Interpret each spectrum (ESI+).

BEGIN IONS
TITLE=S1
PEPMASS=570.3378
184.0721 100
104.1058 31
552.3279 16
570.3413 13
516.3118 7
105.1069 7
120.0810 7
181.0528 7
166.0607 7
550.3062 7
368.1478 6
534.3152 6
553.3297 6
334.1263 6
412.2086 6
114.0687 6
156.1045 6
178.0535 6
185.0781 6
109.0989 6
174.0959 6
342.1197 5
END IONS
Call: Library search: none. Formula: undetermined. Precursor loses H2O to 552.3279. By mass alone: 120.0810 C8H10N+, 104.1058 C5H14NO+. Retention time: 5.2 min.

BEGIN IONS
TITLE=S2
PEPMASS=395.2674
178.1217 100 C11H16NO+
179.1251 25
175.0738 21 C11H11O2+
202.1231 19 C13H16NO+ (C12H19NO lost)
121.0987 13
359.2669 12
173.0942 12
187.1440 11 C9H19N2O2+
339.2097 11
175.0775 11
150.0931 10
271.1653 10
145.0615 10
147.0758 9
201.0890 8 C13H13O2+ (C12H22N2 lost)
206.1165 8 C12H16NO2+ (C13H19N lost)
223.1501 8
343.2367 8 C21H31N2O2+ (C4H4 lost)
164.0675 8
260.1711 8
278.1598 8
167.0933 8
END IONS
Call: Tentative composition C25H35N2O2+. A better scan would help confirm this. Estimated probability 0.77. Retention time: 5.2 min.

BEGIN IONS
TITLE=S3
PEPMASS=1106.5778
439.3563 100 C30H47O2+
354.1763 74 C14H28NO9+
457.3641 71 C30H49O3+
421.3504 48 C23H49O6+
243.1430 36
482.2364 35 C24H36NO9+
226.1193 35 C12H18O4+•
207.0652 33 C11H11O4+
240.0975 30 C12H16O5+•
440.3578 29
355.1816 29
458.3640 28 C29H48NO3+
120.0804 27
422.3475 26 C22H48NO6+
337.1547 26
274.0881 25
163.0588 23 C6H11O5+
204.0861 22 C8H14NO5+
351.1293 21 C14H23O10+
189.1640 21 C14H21+
629.3061 20 C30H47NO13+•
611.2900 20 C27H47O15+
END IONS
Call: Tentative composition C53H88NO23+. Estimated probability 0.58. Retention time: 5.2 min.

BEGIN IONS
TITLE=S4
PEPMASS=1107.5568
439.3578 100 C30H47O2+
457.3663 95 C30H49O3+
421.3435 77 C30H45O+
226.1194 67 C12H18O4+•
354.1755 62
458.3737 47 C30H50O3+•
274.0883 41
482.2361 39
629.3026 32 C27H49O16+
257.1219 30 C9H21O8+
269.0749 29
355.1766 29
368.1451 29 C18H24O8+•
217.1304 28
146.0902 26
422.3451 25
163.0610 25
337.1517 24
440.3647 24 C30H48O2+•
589.4063 24
501.2374 23 C35H33O3+
177.1654 23
END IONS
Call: [M+H]+ of C53H86O24; a weak lead is Soyasaponin A2, CC1(C)CC2C3=CCC4C5(C)CCC(OC6OC(C(=O)O)C(O)C(O)C6OC6OC(CO)C(O)C(O)C6O)C(C)(CO)C5CCC4(C)C3(C)CCC2(C)C(OC2OCC(O)C(OC3OC(CO)C(O)C(O)C3O)C2O)C1O or something close to it. Estimated probability 0.54. Retention time: 5.2 min.
Possible structures for C53H86O24 [M+H]+ (probability): Soyasaponin A2, CC1(C)CC2C3=CCC4C5(C)CCC(OC6OC(C(=O)O)C(O)C(O)C6OC6OC(CO)C(O)C(O)C6O)C(C)(CO)C5CCC4(C)C3(C)CCC2(C)C(OC2OCC(O)C(OC3OC(CO)C(O)C(O)C3O)C2O)C1O 54%; CC1(C)CC2C3=CCC4C5(C)CCC(OC6OC(C(=O)O)C(O)C(O)C6OC6OC(CO)C(O)C(O)C6OC6OC(CO)C(O)C(O)C6O)C(C)(CO)C5CCC4(C)C3(C)CCC2(C)C(OC2OCC(O)C(O)C2O)C1O 11%; CC1(C)CC2C3=CCC4C5(C)CCC(OC6OC(C(=O)O)C(O)C(O)C6OC6OC(CO)C(O)C(O)C6O)C(C)(CO)C5CCC4(C)C3(C)CCC2(C)C(OC2OCC(O)C(O)C2OC2OC(CO)C(O)C(O)C2O)C1O 5%; CC1(C)CC(O)C2(CO)C(O)CC3(C)C(=CCC4C5(C)CCC(OC6OC(C(=O)O)C(O)C(OC7OCC(O)C(O)C7OC7OC(CO)C(O)C(O)C7O)C6OC6OC(CO)C(O)C(O)C6O)C(C)(C)C5CCC43C)C2C1 4%; none of these 26%

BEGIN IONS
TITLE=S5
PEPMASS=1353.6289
247.0810 100 C10H15O7+
226.1167 33
187.0581 25
127.0363 24
421.3480 19 C30H45O+
439.3498 15
457.3630 14
354.1797 13 C22H26O4+•
229.0673 11
138.0567 11
274.0991 11 C19H14O2+•
615.3959 10
248.0874 10
159.0307 10
458.3654 9
109.0279 9 C6H5O2+
245.1206 9
136.0773 9
609.2861 8
292.1049 8
994.4249 8
455.2360 8 C34H31O+
END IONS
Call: C63H101O31+; most likely C63H100O31 as [M+H]+. No structure assigned. A better scan would help confirm this. Estimated probability 0.84. Retention time: 5.2 min.
Possible structures for C63H100O31 [M+H]+ (probability): CC(=O)OCC1OC(OC2C(O)COC(OC3C(O)C(C)(C)CC4C5=CCC6C7(C)CCC(OC8OC(C(=O)O)C(O)C(O)C8OC8OC(CO)C(O)C(O)C8OC8OC(CO)C(O)C(O)C8O)C(C)(CO)C7CCC6(C)C5(C)CCC43C)C2O)C(O)C(OC(C)=O)C1O (in silico) 8%; CC(=O)OCC1OC(OC2C(O)COC(OC3C(O)C(C)(C)CC4C5=CCC6C7(C)CCC(OC8OC(C(=O)O)C(O)C(O)C8OC8OC(CO)C(O)C(O)C8OC8OC(CO)C(O)C(O)C8O)C(C)(CO)C7CCC6(C)C5(C)CCC43C)C2O)C(O)C(O)C1OC(C)=O (in silico) 5%; none of these 87%

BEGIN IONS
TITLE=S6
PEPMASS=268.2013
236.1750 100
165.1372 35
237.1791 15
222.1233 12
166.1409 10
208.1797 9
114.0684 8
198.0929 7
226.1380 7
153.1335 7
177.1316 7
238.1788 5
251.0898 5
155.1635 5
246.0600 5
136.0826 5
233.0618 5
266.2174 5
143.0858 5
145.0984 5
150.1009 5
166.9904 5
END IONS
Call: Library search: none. Tentative formulas, best first: C14H26N3O2+, score 0.13. Precursor loses CH4O to 236.1750. Retention time: 5.3 min.

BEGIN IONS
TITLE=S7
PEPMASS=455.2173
177.0546 100 C10H9O3+
145.0281 28 C9H5O2+
279.1671 15
178.0577 13
123.1175 12
273.1932 11
281.1284 11 C17H17N2O2+ (C8H14O4 lost)
336.1091 11 C19H16N2O4+•
410.1773 11
207.1369 10 C13H19O2+
241.2293 10
147.1143 10
422.6654 10
148.0727 10
364.9927 10
221.2001 10 C14H25N2+
244.0567 10
297.1176 10
357.9661 10
95.0823 9
107.0419 9
137.0618 9
END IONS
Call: Tentative composition C25H31N2O6+. Estimated probability 0.67. Retention time: 5.3 min.
Possible structures for C25H30N2O6 [M+H]+ (probability): COc1cc(C=CC(=O)CC(=O)C=Cc2ccc(OCCN)c(OC)c2)ccc1OCCN 15%; none of these 85%

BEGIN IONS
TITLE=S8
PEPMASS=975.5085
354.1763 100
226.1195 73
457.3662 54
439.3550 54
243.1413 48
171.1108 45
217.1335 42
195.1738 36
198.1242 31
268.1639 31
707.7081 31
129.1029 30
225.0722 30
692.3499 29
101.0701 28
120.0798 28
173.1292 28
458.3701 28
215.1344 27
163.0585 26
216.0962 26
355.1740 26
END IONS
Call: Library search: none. Formula: undetermined. By mass alone: 129.1029 C6H13N2O+, 120.0798 C8H10N+, 101.0701 C4H9N2O+. Retention time: 5.4 min.

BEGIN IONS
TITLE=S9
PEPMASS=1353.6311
247.0809 100 C10H15O7+
457.3667 69 C30H49O3+
439.3534 57 C30H47O2+
187.0596 56 C8H11O5+
169.0500 51 C8H9O4+
109.0278 44 C6H5O2+
421.3450 41 C30H45O+
163.0580 29
379.1278 28
127.0377 24 C6H7O3+
241.0683 20 C11H13O6+
354.1763 17
616.3893 16
422.3471 15
615.3845 15
248.0847 14
223.0645 14
440.3577 13
170.0534 12
149.1290 12
633.3863 11
229.0745 11
END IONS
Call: C63H101O31+; most likely C63H100O31 as [M+H]+. No structure assigned. Estimated probability 0.86. Retention time: 5.4 min.
Possible structures for C63H100O31 [M+H]+ (probability): CC(=O)OCC1OC(OC2C(O)COC(OC3C(O)C(C)(C)CC4C5=CCC6C7(C)CCC(OC8OC(C(=O)O)C(O)C(O)C8OC8OC(CO)C(O)C(O)C8OC8OC(CO)C(O)C(O)C8O)C(C)(CO)C7CCC6(C)C5(C)CCC43C)C2O)C(O)C(O)C1OC(C)=O (in silico) 7%; CC(=O)OCC1OC(OC2C(O)COC(OC3C(O)C(C)(C)CC4C5=CCC6C7(C)CCC(OC8OC(C(=O)O)C(O)C(O)C8OC8OC(CO)C(O)C(O)C8OC8OC(CO)C(O)C(O)C8O)C(C)(CO)C7CCC6(C)C5(C)CCC43C)C2O)C(O)C(OC(C)=O)C1O (in silico) 5%; none of these 88%

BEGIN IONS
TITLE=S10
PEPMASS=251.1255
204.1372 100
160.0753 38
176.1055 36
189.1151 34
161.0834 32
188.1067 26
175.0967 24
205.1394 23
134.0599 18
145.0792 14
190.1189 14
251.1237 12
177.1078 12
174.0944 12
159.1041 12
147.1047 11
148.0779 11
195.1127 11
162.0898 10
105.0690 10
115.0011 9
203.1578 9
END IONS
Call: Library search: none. Formula: undetermined. By mass alone: 105.0690 C8H9+. Retention time: 5.4 min.

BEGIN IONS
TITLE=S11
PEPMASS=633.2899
339.1341 100 C19H19N2O4+
337.1166 81 C19H17N2O4+
371.1583 56 C20H23N2O5+
460.1845 44 C26H26N3O5+ (C8H15NO3 lost)
478.1956 43 C26H28N3O6+ (C8H13NO2 lost)
338.1247 41 C19H18N2O4+•
601.2634 39 C33H37N4O7+ (CH4O lost)
340.1347 28
313.1161 23 C17H17N2O4+
461.1907 22 C23H29N2O8+ (C11H12N2 lost)
166.0866 22 C9H12NO2+
510.2209 21 C27H32N3O7+ (C7H9NO lost)
369.1455 20
511.2239 19 C31H31N2O5+ (C3H10N2O3 lost)
204.0708 18
370.1594 17 C16H24N3O7+
310.1277 17 C15H20NO6+
602.2665 16
271.1432 16 C16H19N2O2+
372.1617 16
438.2050 15 C29H28NO3+ (C5H13N3O5 lost)
480.2039 14 C30H28N2O4+•
END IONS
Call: [M+H]+ of C34H40N4O8; best candidate, uncertain: C=CC1=C(C)C(Cc2[nH]c(C3c4[nH]c(CC5NC(=O)C(C)=C5CCO)c(C)c4C(=O)C3C(=O)OC)c(CCC(=O)O)c2C)NC1=O. Likely class: Tetrapyrroles and derivatives. Estimated probability 0.62. Retention time: 5.5 min.
Possible structures for C34H40N4O8 [M+H]+ (probability): C=CC1=C(C)C(Cc2[nH]c(C3c4[nH]c(CC5NC(=O)C(C)=C5CCO)c(C)c4C(=O)C3C(=O)OC)c(CCC(=O)O)c2C)NC1=O 62%; none of these 38%

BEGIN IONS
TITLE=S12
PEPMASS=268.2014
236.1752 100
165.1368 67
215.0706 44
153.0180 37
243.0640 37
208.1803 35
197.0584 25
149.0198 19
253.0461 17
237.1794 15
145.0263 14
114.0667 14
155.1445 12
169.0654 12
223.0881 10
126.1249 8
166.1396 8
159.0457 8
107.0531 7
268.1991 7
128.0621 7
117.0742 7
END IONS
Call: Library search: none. Formula: undetermined. Precursor loses CH4O to 236.1752, C2H4O2 to 208.1803. Retention time: 5.6 min.

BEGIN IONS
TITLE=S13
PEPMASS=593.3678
271.2041 100 C19H27O+
413.3043 53 C27H41O3+ (C6H12O6 lost)
253.1935 40 C19H25+
431.3098 38
355.2602 25 C24H35O2+
272.2072 18
414.3021 17
254.1946 12
432.3154 11
97.0266 10
175.1465 10 C13H19+
171.1203 9
273.2059 9
145.1071 9
167.0772 9
283.2446 9
207.0636 8 C11H11O4+
452.2108 8
107.0841 8
109.0964 8
163.0455 8
189.0474 8
END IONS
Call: Tentative composition C33H53O9+. A better scan would help confirm this. Estimated probability 0.72. Retention time: 5.6 min.
Possible structures for C33H52O9 [M+H]+ (probability): nuatigenin 3-glucopyranoside, CC1C2C(CC3C4CC=C5CC(OC6OC(CO)C(O)C(O)C6O)CCC5(C)C4CCC32C)OC12CCC(C)(CO)O2 24%; CC1C2C(CC3C4CC=C5CC(O)CCC5(C)C4CCC32C)OC12CCC(C)(COC1OC(CO)C(O)C(O)C1O)O2 3%; none of these 73%

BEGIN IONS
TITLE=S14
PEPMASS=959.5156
439.3550 100 C30H47O2+
354.1773 78
457.3649 78 C30H49O3+
421.3441 66 C30H45O+
226.1181 54 C12H18O4+•
440.3566 30
598.2996 27 C30H46O12+•
207.1730 26 C14H23O+
458.3656 25
462.2643 25
141.0172 23 C6H5O4+
240.0976 22 C12H16O5+•
243.1432 21
233.1870 19
205.1598 18
381.3144 17 C27H41O+
245.1298 17
189.1625 17 C14H21+
339.2027 17
201.1595 16
115.0862 16
149.1307 16
END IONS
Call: [M+H]+ of C48H78O19; a weak lead is CC1OC(OC2C(OC3C(OC4CCC5(C)C(CCC6(C)C5CC=C5C7CC(C)(CO)CC(O)C7(C)CCC56C)C4(C)CO)OC(C(=O)O)C(O)C3O)OC(CO)C(O)C2O)C(O)C(O)C1O or something close to it. Estimated probability 0.51. Retention time: 5.7 min.
Possible structures for C48H78O19 [M+H]+ (probability): CC1OC(OC2C(OC3C(OC4CCC5(C)C(CCC6(C)C5CC=C5C7CC(C)(CO)CC(O)C7(C)CCC56C)C4(C)CO)OC(C(=O)O)C(O)C3O)OC(CO)C(O)C2O)C(O)C(O)C1O 11%; soyasaponin A3, CC1OC(OC2C(OC3C(OC4CCC5(C)C(CCC6(C)C5CC=C5C7CC(C)(C)C(O)C(O)C7(C)CCC56C)C4(C)CO)OC(C(=O)O)C(O)C3O)OC(CO)C(O)C2O)C(O)C(O)C1O 8%; none of these 81%

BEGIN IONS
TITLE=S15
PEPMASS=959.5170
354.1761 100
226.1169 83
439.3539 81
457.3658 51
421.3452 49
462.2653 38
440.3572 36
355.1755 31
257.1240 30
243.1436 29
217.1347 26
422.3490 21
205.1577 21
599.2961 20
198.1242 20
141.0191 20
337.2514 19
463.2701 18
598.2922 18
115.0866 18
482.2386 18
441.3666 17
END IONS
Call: Composition C48H79O19+; not identified further. A better scan would help confirm this. Retention time: 5.8 min.

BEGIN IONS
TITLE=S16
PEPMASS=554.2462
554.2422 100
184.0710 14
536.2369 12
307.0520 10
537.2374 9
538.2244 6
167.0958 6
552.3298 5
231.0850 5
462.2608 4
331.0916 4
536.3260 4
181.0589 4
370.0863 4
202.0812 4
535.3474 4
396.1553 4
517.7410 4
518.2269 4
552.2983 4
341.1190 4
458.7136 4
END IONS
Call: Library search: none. Tentative formulas, best first: C27H37N3NaO8+, score 0.17. Precursor loses H2O to 536.2369. Retention time: 5.8 min.

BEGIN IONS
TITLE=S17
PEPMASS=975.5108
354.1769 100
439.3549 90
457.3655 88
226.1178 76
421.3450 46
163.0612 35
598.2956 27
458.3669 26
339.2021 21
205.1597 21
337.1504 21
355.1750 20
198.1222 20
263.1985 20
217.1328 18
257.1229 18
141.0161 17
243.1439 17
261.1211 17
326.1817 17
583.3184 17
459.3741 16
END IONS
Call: Tentative composition C48H79O20+. Retention time: 5.9 min.

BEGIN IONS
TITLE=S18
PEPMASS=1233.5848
289.0919 100 C12H17O8+
229.0693 54 C10H13O6+
169.0489 43 C8H9O4+
226.1180 41 C12H18O4+•
127.0384 25 C6H7O3+
141.0170 22 C6H5O4+
457.3641 19 C30H49O3+
354.1769 18
187.0591 18 C8H11O5+
439.3549 17 C30H47O2+
257.1238 16 C9H21O8+
551.3701 14
340.1649 14 C21H24O4+•
109.0268 14
342.1857 12
458.3731 12 C30H50O3+•
451.2269 11 C31H31O3+
290.0948 11
101.0689 11
615.3804 11
441.2002 11
323.1688 11 C14H27O8+
END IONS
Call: Tentative composition C59H93O27+. Estimated probability 0.53. Retention time: 6.0 min.

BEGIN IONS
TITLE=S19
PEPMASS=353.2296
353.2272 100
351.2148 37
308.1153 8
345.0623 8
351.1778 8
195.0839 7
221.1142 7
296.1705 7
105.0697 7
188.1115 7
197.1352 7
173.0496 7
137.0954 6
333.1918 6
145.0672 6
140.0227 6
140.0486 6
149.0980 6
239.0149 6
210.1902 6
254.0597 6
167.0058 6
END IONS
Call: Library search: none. Formula: undetermined. By mass alone: 105.0697 C8H9+. Retention time: 6.1 min.

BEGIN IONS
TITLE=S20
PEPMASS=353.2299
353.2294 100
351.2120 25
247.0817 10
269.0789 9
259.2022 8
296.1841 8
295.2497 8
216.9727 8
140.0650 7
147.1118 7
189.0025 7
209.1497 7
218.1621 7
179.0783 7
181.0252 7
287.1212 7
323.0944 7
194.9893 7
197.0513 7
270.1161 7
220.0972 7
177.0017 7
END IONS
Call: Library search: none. Formula: undetermined. By mass alone: 147.1118 C6H15N2O2+. Retention time: 6.1 min.

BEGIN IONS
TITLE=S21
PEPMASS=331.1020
109.0279 100 C6H5O2+
127.0387 78 C6H7O3+
169.0450 19
99.0509 18
110.0327 16
139.0378 12 C7H7O3+ (C7H12O6 lost)
121.0942 12
128.0405 11
139.1128 11
98.0353 9
190.1289 9
250.0565 9
180.0786 8
114.0681 8
129.0711 8
123.1197 8
175.1058 8
209.1355 8
273.1044 8
179.1158 8
301.0300 8
120.0845 7
END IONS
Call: Tentative composition C14H19O9+. Estimated probability 0.89. Retention time: 6.4 min.

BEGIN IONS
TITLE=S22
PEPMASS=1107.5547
439.3561 100 C30H47O2+
421.3447 57 C30H45O+
457.3668 27 C30H49O3+
440.3586 25
422.3478 22
169.0484 21 C8H9O4+
163.0597 20 C6H11O5+
458.3658 18
141.0202 18
127.0369 17
226.1168 17
145.0502 15
203.1789 14 C15H23+
553.3795 13
219.1759 13
590.4199 13
381.3088 13
354.1776 12
161.1326 12 C12H17+
615.3813 12
423.3566 12
571.3948 12
END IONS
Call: [M+H]+ of C53H86O24; a weak lead is Soyasaponin A2, CC1(C)CC2C3=CCC4C5(C)CCC(OC6OC(C(=O)O)C(O)C(O)C6OC6OC(CO)C(O)C(O)C6O)C(C)(CO)C5CCC4(C)C3(C)CCC2(C)C(OC2OCC(O)C(OC3OC(CO)C(O)C(O)C3O)C2O)C1O or something close to it. A better scan would help confirm this. Estimated probability 0.51. Retention time: 6.4 min.
Possible structures for C53H86O24 [M+H]+ (probability): Soyasaponin A2, CC1(C)CC2C3=CCC4C5(C)CCC(OC6OC(C(=O)O)C(O)C(O)C6OC6OC(CO)C(O)C(O)C6O)C(C)(CO)C5CCC4(C)C3(C)CCC2(C)C(OC2OCC(O)C(OC3OC(CO)C(O)C(O)C3O)C2O)C1O 51%; CC1(C)CC2C3=CCC4C5(C)CCC(OC6OC(C(=O)O)C(O)C(O)C6OC6OC(CO)C(O)C(O)C6OC6OC(CO)C(O)C(O)C6O)C(C)(CO)C5CCC4(C)C3(C)CCC2(C)C(OC2OCC(O)C(O)C2O)C1O 19%; CC1(C)CC2C3=CCC4C5(C)CCC(OC6OC(C(=O)O)C(O)C(O)C6OC6OC(CO)C(O)C(O)C6O)C(C)(CO)C5CCC4(C)C3(C)CCC2(C)C(OC2OCC(O)C(O)C2OC2OC(CO)C(O)C(O)C2O)C1O 10%; none of these 20%

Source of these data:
Species named by the depositors: Mus musculus
MS platform: maXis
Preparation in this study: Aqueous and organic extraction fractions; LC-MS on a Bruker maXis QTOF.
Sample metadata: material: chow diet; extract: aqueous
Title: Mouse dataset
MassIVE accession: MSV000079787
